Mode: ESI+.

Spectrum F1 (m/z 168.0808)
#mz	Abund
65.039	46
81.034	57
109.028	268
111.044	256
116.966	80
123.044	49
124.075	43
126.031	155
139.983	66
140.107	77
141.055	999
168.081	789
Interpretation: Tentative composition C12H10N+. This scan alone may not settle the call. Some main peaks are unassigned, so the spectrum may be mixed. Observed at 115 s.

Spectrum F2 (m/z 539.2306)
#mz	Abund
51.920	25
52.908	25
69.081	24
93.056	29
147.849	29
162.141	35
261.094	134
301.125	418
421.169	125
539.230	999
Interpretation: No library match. Formula candidates: C27H39O9S+ (score 0.12, explains 58%). Observed at 126 s.

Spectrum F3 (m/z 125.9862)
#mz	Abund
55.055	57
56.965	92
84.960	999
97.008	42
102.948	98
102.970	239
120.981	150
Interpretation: Reads as inorganic or metal-containing ion. Observed at 107 s.

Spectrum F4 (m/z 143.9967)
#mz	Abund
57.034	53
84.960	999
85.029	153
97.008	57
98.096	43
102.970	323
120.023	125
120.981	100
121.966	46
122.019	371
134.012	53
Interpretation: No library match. Formula: undetermined. Observed at 112 s.

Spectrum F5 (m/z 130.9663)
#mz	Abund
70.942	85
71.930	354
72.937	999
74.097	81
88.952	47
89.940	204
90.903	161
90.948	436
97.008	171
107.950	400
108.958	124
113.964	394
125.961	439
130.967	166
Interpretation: Reads as inorganic or metal-containing ion. Observed at 104 s.

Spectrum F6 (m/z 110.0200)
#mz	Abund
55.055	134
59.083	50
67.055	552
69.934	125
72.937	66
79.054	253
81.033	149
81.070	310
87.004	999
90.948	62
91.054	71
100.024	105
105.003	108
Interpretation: Likely magnesium adduct ion: MgC2H4N3O+. This scan alone may not settle the call. Observed at 106 s.

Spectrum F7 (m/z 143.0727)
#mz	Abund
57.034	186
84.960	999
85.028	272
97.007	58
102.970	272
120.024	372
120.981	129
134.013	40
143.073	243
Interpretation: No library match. Formula: undetermined. Small ions: 57.034 C3H5O+. Observed at 113 s.

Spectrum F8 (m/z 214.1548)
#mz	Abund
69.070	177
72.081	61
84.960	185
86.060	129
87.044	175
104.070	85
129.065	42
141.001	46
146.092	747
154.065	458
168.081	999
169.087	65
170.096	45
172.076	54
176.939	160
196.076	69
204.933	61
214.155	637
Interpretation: Tentative composition C10H20N3O2+. The call may need more than this one scan. Observed at 124 s.

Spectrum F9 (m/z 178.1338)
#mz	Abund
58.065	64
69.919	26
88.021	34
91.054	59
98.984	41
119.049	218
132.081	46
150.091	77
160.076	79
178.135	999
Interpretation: Tentative composition C10H16N3+. This scan alone may not settle the call. Observed at 104 s.

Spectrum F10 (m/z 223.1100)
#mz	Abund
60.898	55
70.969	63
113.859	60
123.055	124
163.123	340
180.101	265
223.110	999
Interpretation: Tentative composition C14H16NaO+. This ion alone may not settle the call. Observed at 106 s.

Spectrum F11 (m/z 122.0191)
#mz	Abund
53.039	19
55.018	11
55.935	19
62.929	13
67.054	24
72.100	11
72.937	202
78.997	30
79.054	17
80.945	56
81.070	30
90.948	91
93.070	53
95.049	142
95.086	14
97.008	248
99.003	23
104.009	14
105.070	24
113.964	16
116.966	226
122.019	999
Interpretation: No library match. Formula: undetermined. Observed at 112 s.

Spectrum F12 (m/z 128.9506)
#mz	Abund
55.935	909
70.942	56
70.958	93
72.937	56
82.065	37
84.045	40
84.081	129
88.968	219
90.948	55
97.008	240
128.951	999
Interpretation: Reads as inorganic or metal-containing ion. Observed at 111 s.

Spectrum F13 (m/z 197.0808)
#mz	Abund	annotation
73.029	267	C3H5O2+
125.060	291	C7H9O2+ loss of C3H4O2
137.059	42	C8H9O2+ loss of C2H4O2
151.039	999	C8H7O3+ loss of C2H6O
179.071	267	C10H11O3+ loss of H2O
182.057	48
197.080	155	precursor
Interpretation: [M+H]+ of C10H12O4; best candidate, uncertain: beta-Hydroxypropiovanillone, COc1cc(C(=O)CCO)ccc1O. Likely class: Organooxygen compounds. Observed at 125 s.
Ranked candidates for C10H12O4 [M+H]+: beta-Hydroxypropiovanillone, COc1cc(C(=O)CCO)ccc1O 57% | 3-hydroxy-1-(3-hydroxy-4-methoxyphenyl)propan-1-one, COc1ccc(C(=O)CCO)cc1O 3% | none of these 40%

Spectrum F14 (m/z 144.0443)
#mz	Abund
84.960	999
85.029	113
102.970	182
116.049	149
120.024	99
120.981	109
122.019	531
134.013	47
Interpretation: Tentative composition C9H6NO+. This ion alone may not settle the call. Some main peaks are unassigned, so the spectrum may be mixed. Observed at 104 s.

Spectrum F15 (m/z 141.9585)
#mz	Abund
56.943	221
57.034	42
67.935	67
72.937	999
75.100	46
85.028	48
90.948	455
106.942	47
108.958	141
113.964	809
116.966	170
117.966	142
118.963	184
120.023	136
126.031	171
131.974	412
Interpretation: Reads as inorganic or metal-containing ion. Observed at 107 s.

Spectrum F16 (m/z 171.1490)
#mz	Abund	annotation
55.055	86	C4H7+
72.045	541	C3H6NO+ loss of C6H13N
83.086	77	C6H11+ loss of C3H8N2O
89.071	767	C3H9N2O+ loss of C6H10
107.950	101
125.961	115
130.966	280
148.823	67
148.977	631
155.034	104
171.149	999	precursor
Interpretation: [M+H]+ of C9H18N2O; best candidate, uncertain: 3-Cyclohexyl-1,1-dimethylurea, CN(C)C(=O)NC1CCCCC1. Observed at 116 s.
Ranked candidates for C9H18N2O [M+H]+: 3-Cyclohexyl-1,1-dimethylurea, CN(C)C(=O)NC1CCCCC1 59% | none of these 41%

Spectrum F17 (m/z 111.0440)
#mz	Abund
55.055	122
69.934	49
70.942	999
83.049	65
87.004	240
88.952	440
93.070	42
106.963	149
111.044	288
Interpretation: Ion C6H7O2+, likely [M+H]+ of C6H6O2; structure open. Some main peaks are unassigned, so the spectrum may be mixed. Observed at 119 s.

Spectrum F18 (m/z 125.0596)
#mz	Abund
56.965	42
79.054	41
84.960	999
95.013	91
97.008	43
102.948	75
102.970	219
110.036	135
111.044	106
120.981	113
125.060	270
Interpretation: Ion C7H9O2+, likely [M+H]+ of C7H8O2; structure open. Some main peaks are unassigned, so the spectrum may be mixed. Observed at 117 s.

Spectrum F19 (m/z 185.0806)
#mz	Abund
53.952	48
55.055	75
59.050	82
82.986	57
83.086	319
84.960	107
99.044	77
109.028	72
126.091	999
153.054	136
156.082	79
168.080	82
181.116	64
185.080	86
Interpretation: Tentative composition C9H13O4+. Some main peaks are unassigned, so the spectrum may be mixed. Observed at 112 s.

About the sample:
Organism: Homo sapiens
MS platform: Q Exactive
Study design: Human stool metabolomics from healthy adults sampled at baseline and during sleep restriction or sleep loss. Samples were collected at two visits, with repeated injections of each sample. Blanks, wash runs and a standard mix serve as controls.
Run details: time: visit 2; treatment: sleep restriction/sleep loss; method: C18 reverse phase, positive mode, Q Exactive; material: stool; extract: ethanol-water (9:1)
Title: ONR Primary - Stool
Keywords: metabolomics, GNPS, Humans, Sleep
Repository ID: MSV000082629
